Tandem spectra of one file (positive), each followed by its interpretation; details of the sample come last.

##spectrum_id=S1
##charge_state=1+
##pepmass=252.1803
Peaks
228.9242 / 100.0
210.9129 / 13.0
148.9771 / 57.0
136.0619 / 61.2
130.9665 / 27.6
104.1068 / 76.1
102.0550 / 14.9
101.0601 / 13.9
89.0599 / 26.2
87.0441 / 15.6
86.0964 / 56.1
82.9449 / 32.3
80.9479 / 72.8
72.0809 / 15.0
Best ion formula, uncertain: C11H26NO5+. Another ion of the same compound would help confirm this. tR 0.7 min.

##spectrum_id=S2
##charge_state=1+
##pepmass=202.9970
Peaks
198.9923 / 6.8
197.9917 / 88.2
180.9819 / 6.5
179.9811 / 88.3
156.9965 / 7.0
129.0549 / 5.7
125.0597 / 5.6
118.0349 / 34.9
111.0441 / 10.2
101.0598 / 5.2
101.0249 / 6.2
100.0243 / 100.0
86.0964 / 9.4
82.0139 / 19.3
Reads as magnesium adduct ion (MgC4H7N2O4S+). Estimated probability 0.50. tR 0.8 min.

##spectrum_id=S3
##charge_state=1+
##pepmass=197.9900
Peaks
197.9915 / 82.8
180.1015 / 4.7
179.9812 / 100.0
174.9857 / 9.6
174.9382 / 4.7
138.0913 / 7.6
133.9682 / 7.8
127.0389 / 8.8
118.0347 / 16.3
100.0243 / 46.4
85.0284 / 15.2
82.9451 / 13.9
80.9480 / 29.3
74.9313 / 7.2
No confident formula. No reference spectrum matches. tR 0.7 min.

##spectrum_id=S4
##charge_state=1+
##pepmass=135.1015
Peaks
117.9904 / 7.9
89.0598 / 16.7 = C4H9O2+ (C2H6O lost)
76.9281 / 4.7
73.0650 / 100.0 = C4H9O+ (*CCOCC)
73.0287 / 9.9 = C3H5O2+ (C3H10O lost)
63.0267 / 6.9
[M+H]+ of C6H14O3, probably 2-(2-Ethoxyethoxy)ethanol, CCOCCOCCO. Estimated probability 0.79. tR 0.8 min.
Structure candidates for C6H14O3 [M+H]+, most likely first: 2-(2-Ethoxyethoxy)ethanol, CCOCCOCCO, p=0.79 | none of these, p=0.21

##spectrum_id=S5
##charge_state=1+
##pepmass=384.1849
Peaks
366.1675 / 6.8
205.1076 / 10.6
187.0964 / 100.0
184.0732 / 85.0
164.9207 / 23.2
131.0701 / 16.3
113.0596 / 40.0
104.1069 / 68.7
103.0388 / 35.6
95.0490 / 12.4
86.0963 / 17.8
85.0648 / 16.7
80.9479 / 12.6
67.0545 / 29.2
By mass alone: 131.0701 C6H11O3+, 113.0596 C6H9O2+, 104.1069 C5H14NO+, 103.0388 C4H7O3+, 95.0490 C6H7O+, 86.0963 C5H12N+, 85.0648 C5H9O+, 67.0545 C5H7+. Commonly read as 104.1069 (choline), though other structures fit. No confident formula. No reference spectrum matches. tR 0.7 min.

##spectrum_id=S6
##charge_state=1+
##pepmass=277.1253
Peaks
277.1255 / 85.3 = C10H22NaO7+ (precursor)
260.1186 / 4.0
259.1150 / 100.0 = C10H20NaO6+ (H2O lost)
232.1177 / 4.6
126.0550 / 10.1
Best ion formula, uncertain: C10H22NaO7+. Another ion of the same compound would help confirm this. Estimated probability 0.88. tR 0.8 min.

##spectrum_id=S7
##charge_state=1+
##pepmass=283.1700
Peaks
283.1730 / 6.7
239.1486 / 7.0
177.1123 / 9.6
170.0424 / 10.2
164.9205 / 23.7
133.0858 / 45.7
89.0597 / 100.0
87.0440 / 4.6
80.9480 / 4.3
By mass alone: 89.0597 C4H9O2+. Commonly read as 89.0597 (polyethylene glycol unit), though other structures fit. No confident formula. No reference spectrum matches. tR 0.7 min.

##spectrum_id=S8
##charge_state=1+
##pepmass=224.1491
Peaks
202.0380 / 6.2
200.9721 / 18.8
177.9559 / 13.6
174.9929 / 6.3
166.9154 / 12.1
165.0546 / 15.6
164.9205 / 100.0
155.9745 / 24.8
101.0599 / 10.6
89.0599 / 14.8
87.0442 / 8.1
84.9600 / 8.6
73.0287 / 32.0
Composition C9H22NO5+; not identified further. A better scan would help confirm this. Some main peaks are unassigned, so the spectrum may be mixed. tR 0.7 min.

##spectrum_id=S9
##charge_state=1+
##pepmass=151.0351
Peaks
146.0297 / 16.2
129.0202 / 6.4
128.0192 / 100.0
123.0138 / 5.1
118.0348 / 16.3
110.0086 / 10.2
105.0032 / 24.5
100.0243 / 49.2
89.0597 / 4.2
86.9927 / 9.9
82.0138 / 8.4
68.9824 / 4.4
Reads as magnesium adduct ion (MgC5H7N2O2+). Estimated probability 0.79. tR 0.9 min.

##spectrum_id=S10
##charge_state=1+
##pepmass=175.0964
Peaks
151.9377 / 55.6
148.0969 / 5.5
133.9681 / 4.3
133.9269 / 19.5
125.0026 / 12.3
106.9921 / 4.6
92.8999 / 16.5
87.0441 / 100.0 = C4H7O2+ (C4H8O2 lost)
80.9480 / 7.6
74.9312 / 8.2
70.0654 / 5.1
69.0339 / 4.7 = C4H5O+
64.0161 / 7.1
59.0495 / 10.3 = C3H7O+
Ion C8H15O4+, likely [M+H]+ of C8H14O4; structure open. Estimated probability 0.74. tR 0.8 min.
Structure candidates for C8H14O4 [M+H]+, most likely first: Fructone, CCOC(=O)CC1(C)OCCO1, p=0.35 | propyl 1,4-dioxane-2-carboxylate, CCCOC(=O)C1COCCO1, p=0.13 | propan-2-yl 1,4-dioxane-2-carboxylate, CC(C)OC(=O)C1COCCO1, p=0.04 | none of these, p=0.48

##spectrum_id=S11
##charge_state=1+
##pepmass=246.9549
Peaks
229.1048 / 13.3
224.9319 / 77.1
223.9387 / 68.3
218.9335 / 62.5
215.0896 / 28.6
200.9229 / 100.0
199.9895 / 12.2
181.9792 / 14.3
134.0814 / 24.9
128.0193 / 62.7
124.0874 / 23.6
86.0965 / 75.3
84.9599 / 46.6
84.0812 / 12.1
No confident formula. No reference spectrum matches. tR 0.9 min.

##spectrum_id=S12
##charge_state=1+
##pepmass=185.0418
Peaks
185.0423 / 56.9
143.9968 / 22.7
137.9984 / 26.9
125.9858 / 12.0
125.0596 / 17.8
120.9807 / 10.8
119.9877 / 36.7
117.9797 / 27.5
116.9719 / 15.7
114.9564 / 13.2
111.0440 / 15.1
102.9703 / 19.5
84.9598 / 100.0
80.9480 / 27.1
Best ion formula, uncertain: C6H10NaO5+. A better scan would help confirm this. Some main peaks are unassigned, so the spectrum may be mixed. tR 0.9 min.

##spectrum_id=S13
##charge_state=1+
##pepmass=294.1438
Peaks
277.1164 / 40.3
276.1337 / 100.0 = C14H18N3O3+ (H2O lost)
270.9453 / 6.2
231.1127 / 47.5 = C13H15N2O2+ (CH5NO2 lost)
230.1288 / 13.8 = C13H16N3O+ (CH2O2 + H2O lost)
190.9887 / 19.5
186.0913 / 9.0 = C12H12NO+
166.0863 / 74.3 = C9H12NO2+
120.0807 / 84.9 = C8H10N+
101.0709 / 11.0 = C4H9N2O+
84.0444 / 42.9 = C4H6NO+
83.0604 / 57.1 = C4H7N2+
82.9450 / 8.4
80.9480 / 17.5
Tentatively Gln-Phe, NC(=O)CCC(N)C(=O)NC(Cc1ccccc1)C(=O)O or a related isomer (C14H19N3O4, [M+H]+). Estimated probability 0.68. tR 0.9 min.
Structure candidates for C14H19N3O4 [M+H]+, most likely first: Gln-Phe, NC(=O)CCC(N)C(=O)NC(Cc1ccccc1)C(=O)O, p=0.68 | none of these, p=0.32

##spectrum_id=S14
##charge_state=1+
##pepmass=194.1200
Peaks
194.1176 / 100.0 = C11H16NO2+ (precursor)
149.0083 / 3.4
138.0660 / 4.0
135.0440 / 49.2 = C8H7O2+ (C3H9N lost)
133.0858 / 5.0
130.0167 / 4.3
107.0490 / 2.8 = C7H7O+ (C4H9NO lost)
89.0598 / 20.5
87.0442 / 2.6 = C4H7O2+
80.9478 / 3.5
58.0656 / 16.0 = C3H8N+
Ion C11H16NO2+, likely [M+H]+ of C11H15NO2; structure open. Estimated probability 0.81. tR 0.8 min.
Structure candidates for C11H15NO2 [M+H]+, most likely first: Butyl 4-aminobenzoate, CCCCOC(=O)c1ccc(N)cc1, p=0.20 | pentyl pyridine-4-carboxylate, CCCCCOC(=O)c1ccncc1, p=0.04 | none of these, p=0.76

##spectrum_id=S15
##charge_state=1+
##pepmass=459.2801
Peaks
177.1118 / 9.8 = C8H17O4+
133.0858 / 56.7
104.1070 / 5.3
89.0597 / 100.0 = C4H9O2+
87.0441 / 11.4 = C4H7O2+
86.0965 / 9.6
80.9481 / 4.0
Tentatively decaethylene glycol, OCCOCCOCCOCCOCCOCCOCCOCCOCCOCCO (C20H42O11, [M+H]+). Likely class: Organooxygen compounds. Estimated probability 0.65. tR 0.7 min.
Structure candidates for C20H42O11 [M+H]+, most likely first: decaethylene glycol, OCCOCCOCCOCCOCCOCCOCCOCCOCCOCCO, p=0.65 | none of these, p=0.35

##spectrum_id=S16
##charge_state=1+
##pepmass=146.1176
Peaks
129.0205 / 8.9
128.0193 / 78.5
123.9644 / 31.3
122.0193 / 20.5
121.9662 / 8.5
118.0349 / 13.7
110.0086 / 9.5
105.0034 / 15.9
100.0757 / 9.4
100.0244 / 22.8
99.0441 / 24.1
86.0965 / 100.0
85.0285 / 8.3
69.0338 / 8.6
Composition C7H16NO2+; not identified further. A better scan would help confirm this. Some main peaks are unassigned, so the spectrum may be mixed. tR 0.8 min.

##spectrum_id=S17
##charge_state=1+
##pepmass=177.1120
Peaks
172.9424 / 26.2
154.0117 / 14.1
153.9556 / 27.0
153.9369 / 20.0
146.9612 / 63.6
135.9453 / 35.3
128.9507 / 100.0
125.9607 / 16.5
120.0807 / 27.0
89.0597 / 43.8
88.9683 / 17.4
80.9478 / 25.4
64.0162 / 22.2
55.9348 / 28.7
By mass alone: 120.0807 C8H10N+, 89.0597 C4H9O2+. Commonly read as 120.0807 (phenylalanine immonium), 89.0597 (polyethylene glycol unit), though other structures fit. No confident formula. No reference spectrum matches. tR 0.9 min.

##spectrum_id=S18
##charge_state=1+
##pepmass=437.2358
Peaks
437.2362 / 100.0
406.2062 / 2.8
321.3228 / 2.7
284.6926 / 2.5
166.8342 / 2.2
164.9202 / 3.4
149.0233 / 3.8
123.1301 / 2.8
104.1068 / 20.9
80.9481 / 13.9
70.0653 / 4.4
By mass alone: 104.1068 C5H14NO+, 70.0653 C4H8N+. Commonly read as 104.1068 (choline), 70.0653 (proline immonium), though other structures fit. No confident formula. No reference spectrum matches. tR 0.9 min.

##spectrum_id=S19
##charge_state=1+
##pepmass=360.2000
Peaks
360.2025 / 45.4 = C17H30NO7+ (precursor)
260.1125 / 36.6 = C11H18NO6+
247.1293 / 9.6
220.0821 / 9.5 = C8H14NO6+
203.0553 / 10.2 = C8H11O6+
189.1234 / 4.2
171.1129 / 4.1
148.0606 / 18.1 = C5H10NO4+
122.0963 / 4.1 = C8H12N+
105.0698 / 13.1 = C8H9+
86.0965 / 17.8 = C5H12N+
84.0809 / 7.4 = C5H10N+
80.9481 / 19.6
72.0810 / 100.0 = C4H10N+
Best ion formula, uncertain: C17H30NO7+. A better scan would help confirm this. Estimated probability 0.61. tR 0.9 min.

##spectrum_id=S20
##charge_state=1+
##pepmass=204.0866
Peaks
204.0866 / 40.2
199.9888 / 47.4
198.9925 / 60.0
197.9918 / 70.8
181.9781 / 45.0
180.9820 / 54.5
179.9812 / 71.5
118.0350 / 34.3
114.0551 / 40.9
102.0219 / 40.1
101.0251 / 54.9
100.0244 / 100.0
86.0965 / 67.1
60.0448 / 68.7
Composition C8H14NO5+; not identified further. A better scan would help confirm this. Some main peaks are unassigned, so the spectrum may be mixed. tR 0.7 min.

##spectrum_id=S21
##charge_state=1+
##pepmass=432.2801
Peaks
415.2527 / 12.4 = C18H39O10+ (NH3 lost)
177.1122 / 18.2 = C8H17O4+ (*CCOCCOCCOCCO)
164.9202 / 11.7
133.0859 / 63.1
89.0598 / 100.0 = C4H9O2+ (*CCOCCO)
86.0964 / 18.5
80.9479 / 6.2
72.0811 / 6.8
[M+NH4]+ of C18H38O10, probably Nonaethylene glycol, OCCOCCOCCOCCOCCOCCOCCOCCOCCO. Likely class: Organooxygen compounds. Estimated probability 0.85. tR 0.8 min.
Structure candidates for C18H38O10 [M+NH4]+, most likely first: Nonaethylene glycol, OCCOCCOCCOCCOCCOCCOCCOCCOCCO, p=0.85 | none of these, p=0.15

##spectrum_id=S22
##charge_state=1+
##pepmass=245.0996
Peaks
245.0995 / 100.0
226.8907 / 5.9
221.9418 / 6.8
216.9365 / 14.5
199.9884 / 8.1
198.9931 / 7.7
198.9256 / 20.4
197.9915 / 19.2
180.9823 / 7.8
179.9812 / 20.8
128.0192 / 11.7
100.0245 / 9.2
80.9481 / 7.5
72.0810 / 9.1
By mass alone: 72.0810 C4H10N+. No confident formula. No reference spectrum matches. tR 0.9 min.

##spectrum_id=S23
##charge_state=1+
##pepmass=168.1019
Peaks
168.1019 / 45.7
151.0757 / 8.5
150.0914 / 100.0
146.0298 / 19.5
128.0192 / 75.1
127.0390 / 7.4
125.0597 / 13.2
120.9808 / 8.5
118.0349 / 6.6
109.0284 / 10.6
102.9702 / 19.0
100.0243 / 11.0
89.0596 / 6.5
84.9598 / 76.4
Best ion formula, uncertain: C9H14NO2+. Some main peaks are unassigned, so the spectrum may be mixed. tR 0.7 min.

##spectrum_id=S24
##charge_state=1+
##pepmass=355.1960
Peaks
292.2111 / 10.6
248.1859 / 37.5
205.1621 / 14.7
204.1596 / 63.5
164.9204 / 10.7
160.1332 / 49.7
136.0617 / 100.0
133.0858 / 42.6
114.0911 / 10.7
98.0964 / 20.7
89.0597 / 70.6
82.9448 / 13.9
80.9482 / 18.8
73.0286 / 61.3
Best ion formula, uncertain: C15H31O9+. A better scan would help confirm this. tR 0.9 min.

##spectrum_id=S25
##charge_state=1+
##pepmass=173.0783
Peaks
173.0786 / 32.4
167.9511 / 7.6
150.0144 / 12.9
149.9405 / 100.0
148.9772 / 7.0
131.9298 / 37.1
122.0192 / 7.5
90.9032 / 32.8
Best ion formula, uncertain: C6H14NaO4+. Some main peaks are unassigned, so the spectrum may be mixed. tR 0.8 min.

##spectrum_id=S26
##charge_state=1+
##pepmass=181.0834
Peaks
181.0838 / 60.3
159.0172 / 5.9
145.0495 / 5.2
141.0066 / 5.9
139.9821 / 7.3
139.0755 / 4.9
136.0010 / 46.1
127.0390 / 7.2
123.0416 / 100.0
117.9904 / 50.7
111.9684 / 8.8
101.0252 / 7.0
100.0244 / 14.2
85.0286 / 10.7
Best ion formula, uncertain: C8H14NaO3+. Another ion of the same compound would help confirm this. tR 0.9 min.

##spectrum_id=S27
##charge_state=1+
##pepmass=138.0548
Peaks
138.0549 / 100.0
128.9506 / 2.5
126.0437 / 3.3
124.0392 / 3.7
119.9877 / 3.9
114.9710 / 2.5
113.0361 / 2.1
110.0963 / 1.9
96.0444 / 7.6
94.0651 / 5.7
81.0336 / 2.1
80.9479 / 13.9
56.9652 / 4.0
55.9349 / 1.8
Composition C7H8NO2+; not identified further. tR 0.9 min.

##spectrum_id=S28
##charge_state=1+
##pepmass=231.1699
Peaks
231.1707 / 7.0 = C11H23N2O3+ (precursor)
208.9549 / 19.3
199.0580 / 6.8
126.0550 / 4.2 = C6H8NO2+
118.0859 / 4.4 = C5H12NO2+
117.0741 / 4.3
116.0707 / 5.8 = C5H10NO2+
87.0998 / 5.4
86.0965 / 100.0 = C5H12N+
72.0810 / 46.4 = C4H10N+
Tentatively ValylIsoleucine, CCC(C)C(NC(=O)C(N)C(C)C)C(=O)O or a related isomer (C11H22N2O3, [M+H]+). Likely class: Carboxylic acids and derivatives. Estimated probability 0.53. tR 0.9 min.

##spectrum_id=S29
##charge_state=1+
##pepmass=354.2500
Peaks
354.2487 / 100.0 = C16H36NO7+ (precursor)
292.2115 / 6.2 = C14H30NO5+ (C2H6O2 lost)
248.1855 / 35.8 = C12H26NO4+
204.1595 / 51.6 = C10H22NO3+
164.9204 / 10.6
160.1334 / 28.3 = C8H18NO2+
133.0860 / 19.8
100.1121 / 3.8 = C6H14N+
98.0964 / 9.7 = C6H12N+
89.0597 / 35.5 = C4H9O2+
82.9451 / 3.8
80.9478 / 9.0
73.0286 / 24.8 = C3H5O2+
72.0811 / 7.1 = C4H10N+
Best ion formula, uncertain: C16H36NO7+. Estimated probability 0.51. tR 0.7 min.

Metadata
Source given for the study: environmental samples
Mass spectrometer: Q Exactive
Preparation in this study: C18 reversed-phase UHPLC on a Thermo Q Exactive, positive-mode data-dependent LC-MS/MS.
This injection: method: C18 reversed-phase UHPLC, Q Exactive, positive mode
Dataset: EMP 500 Metabolomics
Keywords: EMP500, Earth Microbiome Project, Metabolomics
